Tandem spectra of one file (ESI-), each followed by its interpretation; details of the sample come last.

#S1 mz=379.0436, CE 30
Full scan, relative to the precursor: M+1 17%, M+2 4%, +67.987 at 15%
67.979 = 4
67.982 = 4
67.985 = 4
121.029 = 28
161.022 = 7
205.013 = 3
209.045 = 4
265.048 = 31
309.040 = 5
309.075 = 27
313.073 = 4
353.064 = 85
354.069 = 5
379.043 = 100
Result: The ion is C18H12NaO8-. Another ion of the same compound would help confirm this. Retention 677 s.

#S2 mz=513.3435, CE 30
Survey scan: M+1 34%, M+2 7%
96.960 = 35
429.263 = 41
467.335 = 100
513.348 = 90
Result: Best ion formula, uncertain: C28H49O8-. Retention 672 s.

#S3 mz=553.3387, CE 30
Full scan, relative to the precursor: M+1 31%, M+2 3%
59.014 = 4 "C2H3O2-"
71.014 = 2 "C3H3O2-"
73.030 = 1 "C3H5O2-"
85.030 = 1 "C4H5O2-"
89.024 = 1 "C3H5O3-"
101.024 = 2 "C4H5O3-"
113.024 = 1 "C5H5O3-"
170.087 = 1
373.276 = 1 "C24H37O3- (loss of C6H12O6)"
391.285 = 9 "C24H39O4- (loss of C6H10O5)"
392.292 = 1 "C24H40O4-•"
459.072 = 1
535.332 = 1
553.339 = 100 "precursor"
Result: Tentatively CC(CCC(=O)O)C1CCC2C3CCC4CC(OC5OC(CO)C(O)C(O)C5O)CCC4(C)C3CC(O)C12C or a related isomer (C30H50O9, [M-H]-). Likely class: Steroids and steroid derivatives. Estimated probability 0.51. Retention 678 s.
Possible structures for C30H50O9 [M-H]- (probability): 0.13 CC(CCC(=O)O)C1CCC2C3CCC4CC(OC5OC(CO)C(O)C(O)C5O)CCC4(C)C3CC(O)C12C; 0.13 CC(CCC(=O)O)C1CCC2C3CC(OC4OC(CO)C(O)C(O)C4O)C4CC(O)CCC4(C)C3CCC12C; 0.09 chenodeoxycholic acid-3-O-glucoside, CC(CCC(=O)O)C1CCC2C3C(O)CC4CC(OC5OC(CO)C(O)C(O)C5O)CCC4(C)C3CCC12C; 0.65 none of these

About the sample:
Instrument: Thermo Scientific Q Exactive Plus
